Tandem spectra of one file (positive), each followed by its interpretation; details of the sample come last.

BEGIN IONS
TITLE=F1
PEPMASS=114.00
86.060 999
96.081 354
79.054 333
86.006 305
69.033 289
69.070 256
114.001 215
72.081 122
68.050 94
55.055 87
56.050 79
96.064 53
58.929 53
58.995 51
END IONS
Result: No formula scored well. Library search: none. RT 300 s.

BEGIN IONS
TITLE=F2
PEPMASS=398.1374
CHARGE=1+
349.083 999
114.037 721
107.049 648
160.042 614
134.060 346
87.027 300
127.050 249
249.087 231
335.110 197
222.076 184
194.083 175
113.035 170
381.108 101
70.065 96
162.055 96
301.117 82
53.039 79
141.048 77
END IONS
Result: Low-mass fragments fit 127.050 C5H7N2O2+, 113.035 C4H5N2O2+, 107.049 C7H7O+, 70.065 C4H8N+, 53.039 C4H5+. No formula scored well. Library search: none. RT 303 s.

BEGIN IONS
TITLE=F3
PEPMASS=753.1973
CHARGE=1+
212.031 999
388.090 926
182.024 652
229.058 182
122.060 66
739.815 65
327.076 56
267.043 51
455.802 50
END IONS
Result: Low-mass fragments fit 122.060 C7H8NO+. No formula scored well. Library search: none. RT 314 s.

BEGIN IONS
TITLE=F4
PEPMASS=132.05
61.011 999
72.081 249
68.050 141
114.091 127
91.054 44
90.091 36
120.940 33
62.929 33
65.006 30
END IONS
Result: No formula scored well. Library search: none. RT 315 s.

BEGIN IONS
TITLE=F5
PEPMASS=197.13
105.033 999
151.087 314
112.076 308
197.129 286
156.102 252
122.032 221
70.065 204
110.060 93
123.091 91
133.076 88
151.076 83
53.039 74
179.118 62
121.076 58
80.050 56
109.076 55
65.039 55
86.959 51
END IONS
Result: Low-mass fragments fit 156.102 C8H14NO2+, 151.087 C8H11N2O+, 121.076 C7H9N2+, 112.076 C6H10NO+, 110.060 C6H8NO+, 109.076 C6H9N2+, 80.050 C5H6N+, 70.065 C4H8N+, 65.039 C5H5+, 53.039 C4H5+. Commonly read as 70.065 (proline immonium), though other structures fit. No formula scored well. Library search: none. RT 317 s.

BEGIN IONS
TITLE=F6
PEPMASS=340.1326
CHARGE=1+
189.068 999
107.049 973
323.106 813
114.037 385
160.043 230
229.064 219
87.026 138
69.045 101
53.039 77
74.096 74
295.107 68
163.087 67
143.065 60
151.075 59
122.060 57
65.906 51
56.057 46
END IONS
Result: Low-mass fragments fit 122.060 C7H8NO+, 107.049 C7H7O+, 74.096 C4H12N+, 69.045 C3H5N2+, 53.039 C4H5+. No formula scored well. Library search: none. RT 322 s.

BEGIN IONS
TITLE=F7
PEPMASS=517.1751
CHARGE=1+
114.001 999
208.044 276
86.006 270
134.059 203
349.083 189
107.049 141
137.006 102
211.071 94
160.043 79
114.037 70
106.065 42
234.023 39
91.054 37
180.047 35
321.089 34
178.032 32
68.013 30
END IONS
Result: Low-mass fragments fit 107.049 C7H7O+. No formula scored well. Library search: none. RT 329 s.

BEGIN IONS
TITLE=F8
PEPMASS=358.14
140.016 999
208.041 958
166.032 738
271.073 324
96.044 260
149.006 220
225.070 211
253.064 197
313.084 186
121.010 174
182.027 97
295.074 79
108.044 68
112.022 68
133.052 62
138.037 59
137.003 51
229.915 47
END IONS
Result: Low-mass fragments fit 108.044 C6H6NO+, 96.044 C5H6NO+. No formula scored well. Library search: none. RT 334 s.

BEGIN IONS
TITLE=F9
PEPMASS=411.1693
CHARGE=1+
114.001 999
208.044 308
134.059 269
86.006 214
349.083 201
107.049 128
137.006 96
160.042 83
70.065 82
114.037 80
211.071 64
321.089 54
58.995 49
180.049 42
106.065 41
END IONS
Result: Low-mass fragments fit 107.049 C7H7O+, 70.065 C4H8N+. No formula scored well. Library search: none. RT 348 s.

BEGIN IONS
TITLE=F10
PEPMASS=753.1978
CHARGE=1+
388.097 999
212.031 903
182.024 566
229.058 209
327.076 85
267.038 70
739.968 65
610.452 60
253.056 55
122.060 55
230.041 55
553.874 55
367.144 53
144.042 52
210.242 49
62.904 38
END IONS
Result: Low-mass fragments fit 122.060 C7H8NO+. No formula scored well. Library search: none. RT 348 s.

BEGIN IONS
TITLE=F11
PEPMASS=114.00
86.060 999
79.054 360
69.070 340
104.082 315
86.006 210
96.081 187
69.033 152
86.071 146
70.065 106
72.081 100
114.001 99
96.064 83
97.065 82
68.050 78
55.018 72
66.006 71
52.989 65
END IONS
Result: Low-mass fragments fit 55.018 C3H3O+. No formula scored well. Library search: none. RT 352 s.

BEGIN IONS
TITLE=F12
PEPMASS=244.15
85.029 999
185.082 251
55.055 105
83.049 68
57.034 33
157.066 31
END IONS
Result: Low-mass fragments fit 55.055 C4H7+. No formula scored well. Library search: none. RT 368 s.

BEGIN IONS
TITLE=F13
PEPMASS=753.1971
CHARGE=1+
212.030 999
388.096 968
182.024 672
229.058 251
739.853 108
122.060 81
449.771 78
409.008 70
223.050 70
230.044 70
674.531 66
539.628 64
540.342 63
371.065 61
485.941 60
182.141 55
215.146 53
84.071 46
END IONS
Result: Low-mass fragments fit 122.060 C7H8NO+. No formula scored well. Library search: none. RT 384 s.

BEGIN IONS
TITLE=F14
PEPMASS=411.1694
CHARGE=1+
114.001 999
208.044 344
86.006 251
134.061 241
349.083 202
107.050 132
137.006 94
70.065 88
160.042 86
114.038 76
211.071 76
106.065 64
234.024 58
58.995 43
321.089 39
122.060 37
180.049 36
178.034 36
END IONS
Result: Low-mass fragments fit 107.050 C7H7O+, 106.065 C7H8N+, 70.065 C4H8N+. No formula scored well. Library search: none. RT 396 s.

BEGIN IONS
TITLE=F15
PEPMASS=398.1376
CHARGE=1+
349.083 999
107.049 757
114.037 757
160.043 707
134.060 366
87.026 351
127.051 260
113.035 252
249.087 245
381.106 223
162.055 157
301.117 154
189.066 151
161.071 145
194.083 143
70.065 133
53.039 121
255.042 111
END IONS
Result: Low-mass fragments fit 127.051 C5H7N2O2+, 107.049 C7H7O+, 70.065 C4H8N+, 53.039 C4H5+. No formula scored well. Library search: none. RT 419 s.

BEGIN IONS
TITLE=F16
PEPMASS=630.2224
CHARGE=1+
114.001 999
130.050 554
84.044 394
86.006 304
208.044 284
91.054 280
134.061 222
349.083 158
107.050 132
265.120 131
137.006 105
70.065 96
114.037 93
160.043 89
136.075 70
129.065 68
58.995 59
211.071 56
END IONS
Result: Low-mass fragments fit 130.050 C5H8NO3+, 107.050 C7H7O+, 91.054 C7H7+, 84.044 C4H6NO+, 70.065 C4H8N+. Commonly read as 91.054 (benzyl or tropylium), 84.044 (glutamate or glutamine fragment), though other structures fit. No formula scored well. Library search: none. RT 422 s.

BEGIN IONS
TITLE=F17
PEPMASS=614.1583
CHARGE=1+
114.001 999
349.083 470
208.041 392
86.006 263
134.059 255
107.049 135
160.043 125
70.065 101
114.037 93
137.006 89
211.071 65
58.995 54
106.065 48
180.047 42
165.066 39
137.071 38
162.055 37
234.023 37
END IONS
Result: Low-mass fragments fit 107.049 C7H7O+, 70.065 C4H8N+. No formula scored well. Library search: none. RT 423 s.

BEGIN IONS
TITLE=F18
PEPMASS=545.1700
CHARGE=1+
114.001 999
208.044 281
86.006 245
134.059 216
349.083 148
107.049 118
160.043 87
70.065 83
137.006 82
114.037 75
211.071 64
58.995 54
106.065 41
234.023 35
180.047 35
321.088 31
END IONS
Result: Low-mass fragments fit 107.049 C7H7O+, 70.065 C4H8N+. No formula scored well. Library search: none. RT 424 s.

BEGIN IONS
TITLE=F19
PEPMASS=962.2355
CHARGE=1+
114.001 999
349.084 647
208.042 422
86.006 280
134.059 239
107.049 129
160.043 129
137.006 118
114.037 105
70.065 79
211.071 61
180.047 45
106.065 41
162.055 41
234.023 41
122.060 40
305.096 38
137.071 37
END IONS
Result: Low-mass fragments fit 107.049 C7H7O+, 70.065 C4H8N+. No formula scored well. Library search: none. RT 424 s.

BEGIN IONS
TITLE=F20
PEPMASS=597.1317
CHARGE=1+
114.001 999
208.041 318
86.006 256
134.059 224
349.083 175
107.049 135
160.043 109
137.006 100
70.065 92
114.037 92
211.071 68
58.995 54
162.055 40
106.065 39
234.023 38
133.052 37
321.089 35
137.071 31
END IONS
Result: Low-mass fragments fit 107.049 C7H7O+, 70.065 C4H8N+. No formula scored well. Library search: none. RT 424 s.

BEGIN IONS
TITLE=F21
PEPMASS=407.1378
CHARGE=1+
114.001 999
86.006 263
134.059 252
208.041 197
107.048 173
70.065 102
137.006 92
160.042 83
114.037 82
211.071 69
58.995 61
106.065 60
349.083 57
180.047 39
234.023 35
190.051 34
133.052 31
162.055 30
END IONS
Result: Low-mass fragments fit 106.065 C7H8N+, 70.065 C4H8N+. No formula scored well. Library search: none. RT 426 s.

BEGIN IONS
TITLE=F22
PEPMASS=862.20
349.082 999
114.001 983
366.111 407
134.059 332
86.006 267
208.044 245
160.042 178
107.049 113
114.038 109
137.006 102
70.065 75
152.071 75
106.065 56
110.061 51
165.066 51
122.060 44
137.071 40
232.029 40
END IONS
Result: Low-mass fragments fit 152.071 C8H10NO2+, 110.061 C6H8NO+, 106.065 C7H8N+, 70.065 C4H8N+. No formula scored well. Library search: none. RT 426 s.

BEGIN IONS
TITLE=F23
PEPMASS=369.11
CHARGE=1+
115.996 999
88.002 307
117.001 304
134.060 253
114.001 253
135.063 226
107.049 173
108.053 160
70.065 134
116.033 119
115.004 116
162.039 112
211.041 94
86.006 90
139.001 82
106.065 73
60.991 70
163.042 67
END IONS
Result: Low-mass fragments fit 134.060 C8H8NO+, 107.049 C7H7O+, 106.065 C7H8N+, 70.065 C4H8N+. No formula scored well. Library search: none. RT 427 s.

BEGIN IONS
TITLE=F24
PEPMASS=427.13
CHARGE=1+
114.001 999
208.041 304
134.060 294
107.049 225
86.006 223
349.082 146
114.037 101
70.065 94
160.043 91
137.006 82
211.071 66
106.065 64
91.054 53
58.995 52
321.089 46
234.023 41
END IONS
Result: Low-mass fragments fit 107.049 C7H7O+, 106.065 C7H8N+, 91.054 C7H7+, 70.065 C4H8N+. No formula scored well. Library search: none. RT 432 s.

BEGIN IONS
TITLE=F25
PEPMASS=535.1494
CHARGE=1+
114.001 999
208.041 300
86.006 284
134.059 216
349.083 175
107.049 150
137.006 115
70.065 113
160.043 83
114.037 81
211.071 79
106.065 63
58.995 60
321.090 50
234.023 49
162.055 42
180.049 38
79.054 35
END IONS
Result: Low-mass fragments fit 107.049 C7H7O+, 106.065 C7H8N+, 70.065 C4H8N+. No formula scored well. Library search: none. RT 434 s.

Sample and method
Organism: Homo sapiens
Mass spectrometer: Q Exactive
Sample: method: pHILIC, Q Exactive, positive mode MS/MS; smoking: ExSmoker; clinical group: resistant hypertension patients; extract: chloroform/methanol/water (1:3:1); material: urine
Title: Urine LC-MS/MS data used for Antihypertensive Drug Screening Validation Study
Tags: urine, drug screening, metabolomics, antihypertensives, human, metabolism
